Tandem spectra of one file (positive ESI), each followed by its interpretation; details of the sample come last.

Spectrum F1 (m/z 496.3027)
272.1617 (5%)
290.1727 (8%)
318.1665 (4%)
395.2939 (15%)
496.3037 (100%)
Ion C28H43NNaO5+, likely [M+Na]+ of C28H43NO5; structure open. A better scan would help confirm this. RT = 615 s

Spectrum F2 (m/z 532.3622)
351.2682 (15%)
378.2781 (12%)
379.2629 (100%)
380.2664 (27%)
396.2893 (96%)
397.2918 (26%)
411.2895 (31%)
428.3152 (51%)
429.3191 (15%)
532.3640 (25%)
No confident match or formula. RT = 630 s

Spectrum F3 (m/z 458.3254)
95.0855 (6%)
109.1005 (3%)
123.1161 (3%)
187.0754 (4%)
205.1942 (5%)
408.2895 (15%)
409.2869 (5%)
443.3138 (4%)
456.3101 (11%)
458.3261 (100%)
Tentative composition C28H44NO4+. A better scan would help confirm this. RT = 632 s

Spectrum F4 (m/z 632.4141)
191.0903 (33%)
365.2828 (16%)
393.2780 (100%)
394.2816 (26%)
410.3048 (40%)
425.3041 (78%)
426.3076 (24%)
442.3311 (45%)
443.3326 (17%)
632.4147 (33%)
Formula candidates: C36H58NO8+ (100% of fragment height). RT = 634 s

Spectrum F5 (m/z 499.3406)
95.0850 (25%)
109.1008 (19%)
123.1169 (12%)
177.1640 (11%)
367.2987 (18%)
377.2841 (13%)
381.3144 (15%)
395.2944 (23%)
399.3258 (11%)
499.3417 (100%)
Neutral losses: C5H8O4 to 367.2987. Formula candidates: C31H47O5+ (100% of fragment height). Under C31H47O5+: assigned ions: 395.2944 C27H39O2+, 95.0850 C7H11+. RT = 639 s

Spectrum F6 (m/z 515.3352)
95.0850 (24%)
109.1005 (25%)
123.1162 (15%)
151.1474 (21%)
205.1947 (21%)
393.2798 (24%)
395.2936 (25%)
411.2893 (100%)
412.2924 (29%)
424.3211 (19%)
Fragment formulas: 411.2893 C27H39O3+, 395.2936 C27H39O2+, 109.1005 C8H13+. Ion C31H47O6+, likely [M+H]+ of C31H46O6; structure open. RT = 651 s

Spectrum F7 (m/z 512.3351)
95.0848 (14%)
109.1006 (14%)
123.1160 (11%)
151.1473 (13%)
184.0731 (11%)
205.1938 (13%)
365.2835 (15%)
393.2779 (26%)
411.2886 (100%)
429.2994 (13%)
Fragments: 411.2886 C27H39O3+, 393.2779 C27H37O2+, 365.2835 C26H37O+. Tentative composition C31H46NO5+. RT = 655 s

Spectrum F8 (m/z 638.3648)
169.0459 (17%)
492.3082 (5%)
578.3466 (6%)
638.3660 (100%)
Neutral losses: C6H10O4 to 492.3082. Tentative composition C35H53NNaO8+. RT = 661 s

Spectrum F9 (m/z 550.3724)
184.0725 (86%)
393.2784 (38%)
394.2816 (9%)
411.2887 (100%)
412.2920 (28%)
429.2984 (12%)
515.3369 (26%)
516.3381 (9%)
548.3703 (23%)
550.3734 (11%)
Neutral losses: H2O + NH3 to 515.3369. Formula candidates: C29H53NNaO7+ (91% of fragment height). RT = 663 s

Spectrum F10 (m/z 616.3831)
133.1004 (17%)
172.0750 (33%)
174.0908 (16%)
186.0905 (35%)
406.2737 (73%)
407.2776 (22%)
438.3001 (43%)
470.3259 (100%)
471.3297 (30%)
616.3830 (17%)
Neutral losses: C6H10O4 to 470.3259. Main product ions: 470.3259 C29H44NO4+, 438.3001 C28H40NO3+, 406.2737 C27H36NO2+, 186.0905 C12H12NO+. Ion C35H54NO8+, likely [M+H]+ of C35H53NO8; structure open. RT = 664 s

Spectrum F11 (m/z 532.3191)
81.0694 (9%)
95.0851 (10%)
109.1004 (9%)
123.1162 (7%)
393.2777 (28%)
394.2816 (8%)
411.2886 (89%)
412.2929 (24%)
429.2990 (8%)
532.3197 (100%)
Fragments with one fitting formula: 95.0851 C7H11+, 81.0694 C6H9+. Formula candidates: C30H47NO5P+ (100% of fragment height). RT = 668 s

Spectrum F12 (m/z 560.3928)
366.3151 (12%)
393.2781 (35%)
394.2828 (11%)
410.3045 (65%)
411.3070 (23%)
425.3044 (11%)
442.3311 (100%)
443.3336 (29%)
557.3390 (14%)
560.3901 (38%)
Formula candidates: C33H54NO6+ (77% of fragment height). RT = 668 s

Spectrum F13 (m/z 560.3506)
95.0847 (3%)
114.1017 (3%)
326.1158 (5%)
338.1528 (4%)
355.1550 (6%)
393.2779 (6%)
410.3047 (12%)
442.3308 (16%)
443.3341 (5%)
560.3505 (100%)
Formula candidates: C31H50N3O4S+ (100% of fragment height). RT = 670 s

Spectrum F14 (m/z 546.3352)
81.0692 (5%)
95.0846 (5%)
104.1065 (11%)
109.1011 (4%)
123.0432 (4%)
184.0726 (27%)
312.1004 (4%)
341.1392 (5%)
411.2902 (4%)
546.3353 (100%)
Fragments with one fitting formula: 109.1011 C8H13+, 104.1065 C5H14NO+, 81.0692 C6H9+. Possible markers: 104.1065 (choline). RT = 670 s

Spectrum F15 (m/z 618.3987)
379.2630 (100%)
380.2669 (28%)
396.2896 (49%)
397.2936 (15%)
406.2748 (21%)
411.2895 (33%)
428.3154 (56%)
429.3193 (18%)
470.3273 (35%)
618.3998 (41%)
Formula candidates: C35H56NO8+ (95% of fragment height). Under C35H56NO8+: peaks explained: 470.3273 C29H44NO4+, 428.3154 C27H42NO3+, 396.2896 C26H38NO2+, 379.2630 C26H35O2+. RT = 673 s

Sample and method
Source: Mycale (sponge)
Preparation in this study: Freeze-dried sponge tissue extracted in dichloromethane-methanol 1:1, resuspended in methanol; C18 reversed-phase UPLC, Bruker ImpactII Qq-TOF, positive ESI, data-dependent MS/MS.
Run details: extract: dichloromethane-methanol (1:1); setting: Solomon Islands; material: frozen sponge tissue; method: C18 reversed phase, positive ESI, Bruker ImpactII Qq-TOF
Dataset: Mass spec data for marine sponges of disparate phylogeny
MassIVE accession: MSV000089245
